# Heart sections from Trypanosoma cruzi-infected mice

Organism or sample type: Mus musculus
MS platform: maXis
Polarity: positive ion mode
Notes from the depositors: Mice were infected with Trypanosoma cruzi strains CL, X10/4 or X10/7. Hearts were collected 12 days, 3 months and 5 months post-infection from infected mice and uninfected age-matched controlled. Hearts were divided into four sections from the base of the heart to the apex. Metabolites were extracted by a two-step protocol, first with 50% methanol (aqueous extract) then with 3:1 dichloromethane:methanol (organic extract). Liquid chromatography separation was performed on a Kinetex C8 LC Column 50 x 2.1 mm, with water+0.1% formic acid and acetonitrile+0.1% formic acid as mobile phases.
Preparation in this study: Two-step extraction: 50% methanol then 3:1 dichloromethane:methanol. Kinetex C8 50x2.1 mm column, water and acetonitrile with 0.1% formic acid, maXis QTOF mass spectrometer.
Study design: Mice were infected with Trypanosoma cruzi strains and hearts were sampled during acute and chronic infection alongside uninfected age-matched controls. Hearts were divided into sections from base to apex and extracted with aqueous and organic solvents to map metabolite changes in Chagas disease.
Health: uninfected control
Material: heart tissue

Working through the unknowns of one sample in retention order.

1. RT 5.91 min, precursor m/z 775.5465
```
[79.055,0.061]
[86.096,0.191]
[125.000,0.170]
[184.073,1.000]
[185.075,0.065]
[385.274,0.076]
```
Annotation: Likely formula C45H76NO7P ([M+H]+, ion C45H77NO7P+). Class: Glycerophospholipids. The selected precursor is its M+1 isotope peak.

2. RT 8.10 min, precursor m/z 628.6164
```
[83.088,0.053]
[98.061,0.054] "C5H8NO+"
[98.086,0.073]
[111.093,0.120] "C6H11N2+"
[112.114,0.041]
[125.104,0.053]
[307.313,0.044]
[308.294,0.627] "C20H38NO+"
[309.298,0.136]
[321.328,1.000] "C21H41N2+"
[322.329,0.303]
[323.332,0.046]
[628.618,0.521] "precursor"
```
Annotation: Tentatively CCCCCCCCC=CCCCCCCCC(=O)NCC[N+]1(C)CCN=C1CCCCCCCC=CCCCCCCCC or a related isomer (C41H78N3O, [M]+). Class: Fatty Acyls.
Candidates for C41H78N3O [M]+, with the chance of each: CCCCCCCCC=CCCCCCCCC(=O)NCC[N+]1(C)CCN=C1CCCCCCCC=CCCCCCCCC 41% | none of these 59%

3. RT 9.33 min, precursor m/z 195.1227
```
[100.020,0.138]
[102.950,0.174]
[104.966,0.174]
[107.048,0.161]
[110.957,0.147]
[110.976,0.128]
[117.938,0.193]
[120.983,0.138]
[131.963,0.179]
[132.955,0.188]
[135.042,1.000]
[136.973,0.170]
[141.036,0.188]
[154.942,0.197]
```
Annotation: Formula: undetermined. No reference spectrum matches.

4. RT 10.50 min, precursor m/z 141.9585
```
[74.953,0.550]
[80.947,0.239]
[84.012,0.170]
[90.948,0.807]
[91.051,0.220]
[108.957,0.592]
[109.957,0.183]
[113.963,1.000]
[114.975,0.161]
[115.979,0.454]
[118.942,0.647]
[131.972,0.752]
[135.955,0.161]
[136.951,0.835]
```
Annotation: Reads as inorganic or metal-containing ion.

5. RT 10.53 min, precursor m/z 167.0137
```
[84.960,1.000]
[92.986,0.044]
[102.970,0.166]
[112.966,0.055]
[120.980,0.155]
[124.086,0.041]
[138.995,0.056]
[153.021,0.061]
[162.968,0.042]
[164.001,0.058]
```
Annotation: Reads as inorganic or metal-containing ion.
